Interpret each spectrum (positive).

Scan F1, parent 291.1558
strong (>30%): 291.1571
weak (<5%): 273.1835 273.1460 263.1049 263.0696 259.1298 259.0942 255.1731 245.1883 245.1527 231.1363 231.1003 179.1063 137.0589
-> Tentative composition C17H23O4+. RT 7.5 min.
Peak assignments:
137.0589 = C8H9O2+ (loss of C9H14O2)
179.1063 = C11H15O2+ (loss of C6H8O2)
231.1003 = C14H15O3+ (loss of C3H8O)
231.1363 = C15H19O2+ (loss of C2H4O2)
245.1527 = C16H21O2+ (loss of CH2O2)
291.1571 = C17H23O4+ (precursor)

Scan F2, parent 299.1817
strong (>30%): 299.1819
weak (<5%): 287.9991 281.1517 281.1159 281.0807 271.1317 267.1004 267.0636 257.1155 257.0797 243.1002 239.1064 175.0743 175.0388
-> No formula scored well. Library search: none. RT 7.7 min.

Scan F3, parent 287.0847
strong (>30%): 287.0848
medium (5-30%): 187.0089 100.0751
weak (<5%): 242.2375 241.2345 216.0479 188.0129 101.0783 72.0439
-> Small ions: 100.0751 C5H10NO+, 72.0439 C3H6NO+. No formula scored well. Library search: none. RT 7.7 min.

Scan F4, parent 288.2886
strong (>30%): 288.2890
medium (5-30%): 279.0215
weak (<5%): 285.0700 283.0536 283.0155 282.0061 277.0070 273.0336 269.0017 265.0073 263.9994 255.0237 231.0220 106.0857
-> Ion formula C17H38NO2+; adduct and structure open. A better scan would help confirm this. RT 7.9 min.

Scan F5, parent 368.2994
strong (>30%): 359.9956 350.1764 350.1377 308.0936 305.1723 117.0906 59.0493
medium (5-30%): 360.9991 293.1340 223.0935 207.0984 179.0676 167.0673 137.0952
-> Ion formula C18H42NO6+; adduct and structure open. This ion alone may not settle the call. RT 7.9 min.

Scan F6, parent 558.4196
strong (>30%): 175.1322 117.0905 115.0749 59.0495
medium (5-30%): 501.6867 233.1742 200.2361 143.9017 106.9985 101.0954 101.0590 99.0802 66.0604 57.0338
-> Likely PPG (9), CC(O)COC(C)COC(C)COC(C)COC(C)COC(C)COC(C)COC(C)COC(C)CO (C27H56O10, [M+NH4]+). Class: Organooxygen compounds. RT 7.9 min.
Chance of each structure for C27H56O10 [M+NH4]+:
PPG (9), CC(O)COC(C)COC(C)COC(C)COC(C)COC(C)COC(C)COC(C)COC(C)CO (89%)
not listed (11%)
Peak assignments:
57.0338 = C3H5O+
59.0495 = C3H7O+
99.0802 = C6H11O+
101.0590 = C5H9O2+
101.0954 = C6H13O+
115.0749 = C6H11O2+
117.0905 = C6H13O2+
175.1322 = C9H19O3+
200.2361 = C13H30N+
233.1742 = C12H25O4+

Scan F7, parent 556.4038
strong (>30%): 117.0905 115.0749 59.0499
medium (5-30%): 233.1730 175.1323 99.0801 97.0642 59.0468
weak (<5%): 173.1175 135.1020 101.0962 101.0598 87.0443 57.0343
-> Likely formula C27H54O10 ([M+NH4]+, ion C27H58NO10+). Class: Organooxygen compounds. RT 8.0 min.
Peak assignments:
59.0499 = C3H7O+
97.0642 = C6H9O+
99.0801 = C6H11O+
101.0962 = C6H13O+
115.0749 = C6H11O2+
117.0905 = C6H13O2+
175.1323 = C9H19O3+
233.1730 = C12H25O4+

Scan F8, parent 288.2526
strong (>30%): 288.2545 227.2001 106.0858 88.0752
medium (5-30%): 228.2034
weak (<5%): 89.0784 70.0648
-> Tentatively Lauryl diethanolamide, CCCCCCCCCCCC(=O)N(CCO)CCO or a related isomer (C16H33NO3, [M+H]+). Class: Fatty Acyls. RT 8.1 min.
Chance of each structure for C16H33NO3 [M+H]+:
Lauryl diethanolamide, CCCCCCCCCCCC(=O)N(CCO)CCO (61%)
2-(2-hydroxyethylamino)ethyl dodecanoate, CCCCCCCCCCCC(=O)OCCNCCO (6%)
not listed (33%)
Peak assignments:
70.0648 = C4H8N+
88.0752 = C4H10NO+
106.0858 = C4H12NO2+ (loss of C12H22O)
227.2001 = C14H27O2+ (loss of C2H7NO)
288.2545 = C16H34NO3+ (precursor)

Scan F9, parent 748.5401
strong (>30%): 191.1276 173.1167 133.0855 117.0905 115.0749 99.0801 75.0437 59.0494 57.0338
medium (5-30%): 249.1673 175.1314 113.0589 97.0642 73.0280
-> Likely formula C36H74O14 ([M+NH4]+, ion C36H78NO14+). RT 8.1 min.
Peak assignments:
57.0338 = C3H5O+
59.0494 = C3H7O+
73.0280 = C3H5O2+
75.0437 = C3H7O2+
97.0642 = C6H9O+
99.0801 = C6H11O+
113.0589 = C6H9O2+
115.0749 = C6H11O2+
117.0905 = C6H13O2+
133.0855 = C6H13O3+
173.1167 = C9H17O3+
175.1314 = C9H19O3+
191.1276 = C9H19O4+

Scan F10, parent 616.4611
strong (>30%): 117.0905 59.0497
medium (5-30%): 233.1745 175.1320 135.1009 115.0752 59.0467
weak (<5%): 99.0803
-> Tentatively PPG (10), CC(O)COC(C)COC(C)COC(C)COC(C)COC(C)COC(C)COC(C)COC(C)COC(C)CO (C30H62O11, [M+NH4]+). Class: Organooxygen compounds. RT 8.3 min.
Chance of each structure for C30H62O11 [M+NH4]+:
PPG (10), CC(O)COC(C)COC(C)COC(C)COC(C)COC(C)COC(C)COC(C)COC(C)COC(C)CO (65%)
CC(O)COC(C)COC(C)COC(C)COC(C)COCC(C)OCC(C)OCC(C)OCC(C)OCC(C)O (7%)
not listed (28%)
Peak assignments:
59.0497 = C3H7O+
99.0803 = C6H11O+
115.0752 = C6H11O2+
117.0905 = C6H13O2+
135.1009 = C6H15O3+
175.1320 = C9H19O3+
233.1745 = C12H25O4+

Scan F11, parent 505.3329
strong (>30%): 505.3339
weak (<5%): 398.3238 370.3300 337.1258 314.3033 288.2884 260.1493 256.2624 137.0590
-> Ion formula C24H50NaO9+; adduct and structure open. This ion alone may not settle the call. RT 8.6 min.

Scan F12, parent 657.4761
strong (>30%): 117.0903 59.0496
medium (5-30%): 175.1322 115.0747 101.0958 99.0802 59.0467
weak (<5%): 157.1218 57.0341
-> Likely PPG (11), CC(O)COC(C)COC(C)COC(C)COC(C)COC(C)COC(C)COC(C)COC(C)COC(C)COC(C)CO (C33H68O12, [M+H]+). Class: Organooxygen compounds. RT 8.7 min.
Chance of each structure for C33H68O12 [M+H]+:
PPG (11), CC(O)COC(C)COC(C)COC(C)COC(C)COC(C)COC(C)COC(C)COC(C)COC(C)COC(C)CO (88%)
not listed (12%)
Peak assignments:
57.0341 = C3H5O+
59.0496 = C3H7O+
99.0802 = C6H11O+
101.0958 = C6H13O+
115.0747 = C6H11O2+
117.0903 = C6H13O2+
157.1218 = C9H17O2+
175.1322 = C9H19O3+

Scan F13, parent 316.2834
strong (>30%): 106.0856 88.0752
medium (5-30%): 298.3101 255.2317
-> Likely formula C18H37NO3 ([M+H]+, ion C18H38NO3+). Class: Fatty Acyls. RT 8.8 min.
Chance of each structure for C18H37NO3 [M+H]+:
N,N-bis(2-hydroxyethyl)tetradecanamide, CCCCCCCCCCCCCC(=O)N(CCO)CCO (50%)
not listed (50%)
Peak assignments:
88.0752 = C4H10NO+
106.0856 = C4H12NO2+
255.2317 = C16H31O2+ (loss of C2H7NO)

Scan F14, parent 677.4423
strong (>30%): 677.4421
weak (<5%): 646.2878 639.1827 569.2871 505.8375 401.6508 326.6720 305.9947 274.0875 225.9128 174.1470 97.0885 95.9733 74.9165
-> Ion formula C33H66NaO12+; adduct and structure open. This ion alone may not settle the call. RT 8.9 min.

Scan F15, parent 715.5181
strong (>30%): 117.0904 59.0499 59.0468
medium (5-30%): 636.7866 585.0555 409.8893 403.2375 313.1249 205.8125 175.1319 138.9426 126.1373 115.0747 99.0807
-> Tentative composition C36H75O13+. A better scan would help confirm this. RT 9.0 min.
Chance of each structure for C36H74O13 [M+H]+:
PPG (12), CC(O)COC(C)COC(C)COC(C)COC(C)COC(C)COC(C)COC(C)COC(C)COC(C)COC(C)COC(C)CO (8%)
OCCCOCCCOCCCOCCCOCCCOCCCOCCCOCCCOCCCOCCCOCCCOCCCO (4%)
COCCCOCCCOCC(CCOCCCOCCCO)(CCOCCCOCCCOCCCO)COCCCOCCCOC (3%)
not listed (85%)
Peak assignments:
59.0499 = C3H7O+
99.0807 = C6H11O+
115.0747 = C6H11O2+
117.0904 = C6H13O2+
175.1319 = C9H19O3+

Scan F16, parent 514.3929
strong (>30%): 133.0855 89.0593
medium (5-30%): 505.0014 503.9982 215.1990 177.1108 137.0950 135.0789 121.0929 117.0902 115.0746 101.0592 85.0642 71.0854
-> Likely formula C25H52O9 ([M+NH4]+, ion C25H56NO9+). RT 9.1 min.
Chance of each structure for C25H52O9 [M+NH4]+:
CCCCCCCCCOCCOCCOCCOCCOCCOCCOCCOCCO (38%)
not listed (62%)
Peak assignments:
71.0854 = C5H11+
85.0642 = C5H9O+
89.0593 = C4H9O2+
101.0592 = C5H9O2+
115.0746 = C6H11O2+
117.0902 = C6H13O2+
133.0855 = C6H13O3+
137.0950 = C9H13O+
177.1108 = C8H17O4+
215.1990 = C13H27O2+

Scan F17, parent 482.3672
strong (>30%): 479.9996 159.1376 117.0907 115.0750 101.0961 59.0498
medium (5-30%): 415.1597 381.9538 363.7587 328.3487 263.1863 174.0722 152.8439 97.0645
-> Tentative composition C24H52NO8+. A better scan would help confirm this. RT 9.2 min.

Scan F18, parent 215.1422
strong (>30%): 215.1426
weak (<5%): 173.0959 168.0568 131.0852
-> Tentative composition C15H19O+. RT 9.3 min.
Peak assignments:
131.0852 = C10H11+ (loss of C5H8O)
173.0959 = C12H13O+ (loss of C3H6)
215.1426 = C15H19O+ (precursor)

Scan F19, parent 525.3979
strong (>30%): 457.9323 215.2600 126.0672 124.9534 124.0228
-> Tentative composition C27H57O9+. A better scan would help confirm this. RT 9.3 min.

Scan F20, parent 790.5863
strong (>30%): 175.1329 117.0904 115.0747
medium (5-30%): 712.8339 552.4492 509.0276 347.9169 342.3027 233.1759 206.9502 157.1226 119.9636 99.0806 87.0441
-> Tentatively CC(O)COC(C)COC(C)COC(C)COC(C)COC(C)COC(C)COC(C)COC(C)COC(C)COC(C)COC(C)COC(C)CO (C39H80O14, [M+NH4]+). Class: Organooxygen compounds. A better scan would help confirm this. RT 9.4 min.
Chance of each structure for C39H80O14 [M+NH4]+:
CC(O)COC(C)COC(C)COC(C)COC(C)COC(C)COC(C)COC(C)COC(C)COC(C)COC(C)COC(C)COC(C)CO (69%)
not listed (31%)
Peak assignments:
87.0441 = C4H7O2+
99.0806 = C6H11O+
115.0747 = C6H11O2+
117.0904 = C6H13O2+
157.1226 = C9H17O2+
175.1329 = C9H19O3+
233.1759 = C15H23NO+•

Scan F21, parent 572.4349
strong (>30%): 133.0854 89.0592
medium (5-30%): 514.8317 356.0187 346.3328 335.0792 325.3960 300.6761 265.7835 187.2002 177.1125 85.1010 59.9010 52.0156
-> Likely formula C28H58O10 ([M+NH4]+, ion C28H62NO10+). A better scan would help confirm this. RT 9.4 min.
Chance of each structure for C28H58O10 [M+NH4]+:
CCCCCCCCOCC(C)OCC(C)OCCOCCOCCOCCOCCOCCOCCO (in silico) (12%)
CCCCCCCCCCOCCOCCOCCOCCOCCOCCOCCOCCOCCO (3%)
not listed (85%)
Peak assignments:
85.1010 = C6H13+
89.0592 = C4H9O2+
133.0854 = C6H13O3+

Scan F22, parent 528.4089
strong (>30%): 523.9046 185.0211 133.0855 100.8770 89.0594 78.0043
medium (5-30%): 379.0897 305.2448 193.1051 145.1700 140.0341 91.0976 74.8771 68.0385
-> Tentative composition C26H58NO9+. RT 9.5 min.

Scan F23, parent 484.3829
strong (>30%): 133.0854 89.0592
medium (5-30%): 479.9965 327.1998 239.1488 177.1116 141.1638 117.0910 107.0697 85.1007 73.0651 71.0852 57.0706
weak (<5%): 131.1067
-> Tentatively CCCCCCCCCCOCCOCCOCCOCCOCCOCCOCCO or a related isomer (C24H50O8, [M+NH4]+). Class: Organooxygen compounds. RT 9.5 min.
Chance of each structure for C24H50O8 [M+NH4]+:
CCCCCCCCCCOCCOCCOCCOCCOCCOCCOCCO (66%)
not listed (34%)
Peak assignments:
57.0706 = C4H9+
71.0852 = C5H11+
73.0651 = C4H9O+
85.1007 = C6H13+
89.0592 = C4H9O2+
107.0697 = C4H11O3+
117.0910 = C6H13O2+
131.1067 = C7H15O2+
133.0854 = C6H13O3+
141.1638 = C10H21+
177.1116 = C8H17O4+
239.1488 = C10H23O6+
327.1998 = C14H31O8+ (loss of C10H23N)

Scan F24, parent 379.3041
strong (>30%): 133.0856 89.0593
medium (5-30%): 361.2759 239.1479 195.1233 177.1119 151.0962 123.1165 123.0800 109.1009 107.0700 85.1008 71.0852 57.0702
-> Tentatively 2-[2-[2-[2-(2-decoxyethoxy)ethoxy]ethoxy]ethoxy]ethanol, CCCCCCCCCCOCCOCCOCCOCCOCCO or a related isomer (C20H42O6, [M+H]+). Class: Organooxygen compounds. RT 9.5 min.
Chance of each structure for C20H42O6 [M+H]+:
2-[2-[2-[2-(2-decoxyethoxy)ethoxy]ethoxy]ethoxy]ethanol, CCCCCCCCCCOCCOCCOCCOCCOCCO (60%)
CCCCCCC(C)CCOCCOCCOCCOCCOCCO (3%)
not listed (37%)
Peak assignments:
57.0702 = C4H9+
71.0852 = C5H11+
85.1008 = C6H13+
89.0593 = C4H9O2+
107.0700 = C4H11O3+
109.1009 = C8H13+
123.0800 = C8H11O+
123.1165 = C9H15+
133.0856 = C6H13O3+
151.0962 = C6H15O4+
177.1119 = C8H17O4+
239.1479 = C10H23O6+ (loss of C10H20)

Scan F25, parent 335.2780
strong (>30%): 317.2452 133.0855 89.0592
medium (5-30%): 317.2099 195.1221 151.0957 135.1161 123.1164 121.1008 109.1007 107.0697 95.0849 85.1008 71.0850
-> Tentative composition C18H39O5+. Class: Organooxygen compounds. RT 9.5 min.
Chance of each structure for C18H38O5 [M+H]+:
2-[2-[2-(2-decoxyethoxy)ethoxy]ethoxy]ethanol, CCCCCCCCCCOCCOCCOCCOCCO (20%)
not listed (80%)
Peak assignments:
71.0850 = C5H11+
85.1008 = C6H13+
95.0849 = C7H11+
107.0697 = C4H11O3+
109.1007 = C8H13+
121.1008 = C9H13+
123.1164 = C9H15+
135.1161 = C10H15+
151.0957 = C6H15O4+ (loss of C12H24O)
195.1221 = C8H19O5+ (loss of C10H20)

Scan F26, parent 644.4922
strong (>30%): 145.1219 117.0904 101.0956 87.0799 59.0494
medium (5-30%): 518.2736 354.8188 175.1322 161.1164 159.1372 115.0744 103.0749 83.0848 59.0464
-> Likely formula C32H66O11 ([M+NH4]+, ion C32H70NO11+). Class: Organooxygen compounds. A better scan would help confirm this. RT 9.5 min.
Chance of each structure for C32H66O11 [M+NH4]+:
CCCCCCCCCCCCOCCOCCOCCOCCOCCOCCOCCOCCOCCOCCO (43%)
not listed (57%)
Peak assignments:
59.0494 = C3H7O+
83.0848 = C6H11+
87.0799 = C5H11O+
101.0956 = C6H13O+
103.0749 = C5H11O2+
115.0744 = C6H11O2+
117.0904 = C6H13O2+
145.1219 = C8H17O2+
159.1372 = C9H19O2+
161.1164 = C8H17O3+
175.1322 = C9H19O3+

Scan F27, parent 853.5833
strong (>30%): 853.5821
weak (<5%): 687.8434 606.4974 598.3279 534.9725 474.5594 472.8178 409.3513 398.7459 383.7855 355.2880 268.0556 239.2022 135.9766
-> Tentative composition C42H86NaO15+. This ion alone may not settle the call. RT 9.6 min.

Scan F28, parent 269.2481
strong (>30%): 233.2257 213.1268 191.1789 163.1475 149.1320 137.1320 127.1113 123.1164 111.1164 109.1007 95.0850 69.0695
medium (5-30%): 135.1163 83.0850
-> Small ions: 137.1320 C10H17+, 127.1113 C8H15O+, 123.1164 C9H15+, 111.1164 C8H15+, 109.1007 C8H13+, 95.0850 C7H11+, 83.0850 C6H11+, 69.0695 C5H9+. No formula scored well. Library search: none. RT 9.7 min.

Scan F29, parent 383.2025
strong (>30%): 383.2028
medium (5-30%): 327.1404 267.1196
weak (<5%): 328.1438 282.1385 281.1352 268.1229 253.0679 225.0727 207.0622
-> Likely Tributyl citrate, CCCCOC(=O)CC(O)(CC(=O)OCCCC)C(=O)OCCCC (C18H32O7, [M+Na]+). Class: Carboxylic acids and derivatives. RT 9.7 min.
Chance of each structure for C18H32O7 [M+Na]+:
Tributyl citrate, CCCCOC(=O)CC(O)(CC(=O)OCCCC)C(=O)OCCCC (86%)
tris(2-methylpropyl) 2-hydroxypropane-1,2,3-tricarboxylate, CC(C)COC(=O)CC(O)(CC(=O)OCC(C)C)C(=O)OCC(C)C (6%)
not listed (8%)
Peak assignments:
207.0622 = C9H12NaO4+ (loss of C9H20O3)
253.0679 = C10H14NaO6+ (loss of C8H18O)
267.1196 = C12H20NaO5+ (loss of C6H12O2)
281.1352 = C13H22NaO5+ (loss of C5H10O2)
327.1404 = C14H24NaO7+ (loss of C4H8)
383.2028 = C18H32NaO7+ (precursor)

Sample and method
Source given for the study: environmental samples
Instrument: LTQ Orbitrap Elite
Study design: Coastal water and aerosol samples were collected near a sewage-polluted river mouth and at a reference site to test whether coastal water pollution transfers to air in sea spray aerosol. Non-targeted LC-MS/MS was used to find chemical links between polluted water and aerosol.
Run details: material: sea spray aerosol on filter
Title: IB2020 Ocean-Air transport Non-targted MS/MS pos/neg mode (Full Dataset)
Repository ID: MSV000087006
